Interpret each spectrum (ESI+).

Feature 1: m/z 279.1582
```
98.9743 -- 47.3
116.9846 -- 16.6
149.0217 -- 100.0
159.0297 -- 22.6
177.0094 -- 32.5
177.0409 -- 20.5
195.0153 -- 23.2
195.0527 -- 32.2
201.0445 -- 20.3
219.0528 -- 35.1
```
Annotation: Composition C16H23O4+; not identified further. This scan alone may not settle the call. Much of the strong signal is not assigned to this ion. RT = 8.2 min

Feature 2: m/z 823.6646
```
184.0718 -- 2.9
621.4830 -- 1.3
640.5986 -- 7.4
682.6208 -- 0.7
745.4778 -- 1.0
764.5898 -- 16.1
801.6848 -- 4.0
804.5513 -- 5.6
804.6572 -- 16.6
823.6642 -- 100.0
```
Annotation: Composition C46H93N2NaO6P+; not identified further. This scan alone may not settle the call. (p = 0.93). RT = 8.2 min.
Fragment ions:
  764.5898 C43H84NNaO6P+ (C3H9N lost)
  823.6642 C46H93N2NaO6P+ precursor

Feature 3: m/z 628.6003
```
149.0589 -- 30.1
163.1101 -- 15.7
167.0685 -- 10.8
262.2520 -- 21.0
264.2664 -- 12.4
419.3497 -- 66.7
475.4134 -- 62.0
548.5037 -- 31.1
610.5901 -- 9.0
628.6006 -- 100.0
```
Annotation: Tentative composition C42H78NO2+. This ion alone may not settle the call. RT = 8.2 min

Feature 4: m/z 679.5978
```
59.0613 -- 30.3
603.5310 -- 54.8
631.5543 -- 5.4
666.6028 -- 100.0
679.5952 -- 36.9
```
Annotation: Reads as inorganic or metal-containing ion. (p = 0.80). RT = 8.1 min

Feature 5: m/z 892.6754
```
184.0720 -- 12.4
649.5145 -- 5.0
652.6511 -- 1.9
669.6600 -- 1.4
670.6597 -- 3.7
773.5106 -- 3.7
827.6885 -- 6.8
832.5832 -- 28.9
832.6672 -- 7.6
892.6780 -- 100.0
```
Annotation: Tentative composition C52H95NO8P+. This scan alone may not settle the call. RT = 8.2 min

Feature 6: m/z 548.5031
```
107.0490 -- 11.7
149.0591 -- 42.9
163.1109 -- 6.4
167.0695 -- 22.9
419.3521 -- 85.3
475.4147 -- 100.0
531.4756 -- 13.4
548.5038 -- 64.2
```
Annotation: [M+NH4]+ of C35H62O3; probably Irganox 1076, CCCCCCCCCCCCCCCCCCOC(=O)CCc1cc(C(C)(C)C)c(O)c(C(C)(C)C)c1 or a near isomer. Likely class: Fatty Acyls. (p = 0.87). RT = 8.2 min.
Candidates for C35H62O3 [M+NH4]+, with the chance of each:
  Irganox 1076, CCCCCCCCCCCCCCCCCCOC(=O)CCc1cc(C(C)(C)C)c(O)c(C(C)(C)C)c1, p=0.50
  octadecyl 3-(2,3-ditert-butyl-4-hydroxyphenyl)propanoate, CCCCCCCCCCCCCCCCCCOC(=O)CCc1ccc(O)c(C(C)(C)C)c1C(C)(C)C, p=0.03
  none of these, p=0.47
Fragment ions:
  107.0490 C7H7O+
  149.0591 C9H9O2+
  163.1109 C11H15O+
  167.0695 C9H11O3+
  419.3521 C27H47O3+ (C8H19N lost)
  475.4147 C31H55O3+ (C4H11N lost)
  531.4756 C35H63O3+ (NH3 lost)
  548.5038 C35H66NO3+ precursor

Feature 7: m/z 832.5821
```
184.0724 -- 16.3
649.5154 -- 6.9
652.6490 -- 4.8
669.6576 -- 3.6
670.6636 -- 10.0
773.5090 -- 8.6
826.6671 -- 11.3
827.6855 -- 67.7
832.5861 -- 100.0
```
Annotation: Tentative composition C46H84NNaO8P+. RT = 8.2 min

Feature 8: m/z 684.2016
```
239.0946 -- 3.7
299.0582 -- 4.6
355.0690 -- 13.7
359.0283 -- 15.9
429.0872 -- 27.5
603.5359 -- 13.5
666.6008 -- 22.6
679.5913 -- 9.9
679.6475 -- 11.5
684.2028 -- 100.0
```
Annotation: Reads as siloxane background ion. This scan alone may not settle the call. (p = 0.93). RT = 8.1 min

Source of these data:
Species: Mus musculus
Time: 10 months
Material: plasma
Treatment: maternal control diet plus BPA
Project: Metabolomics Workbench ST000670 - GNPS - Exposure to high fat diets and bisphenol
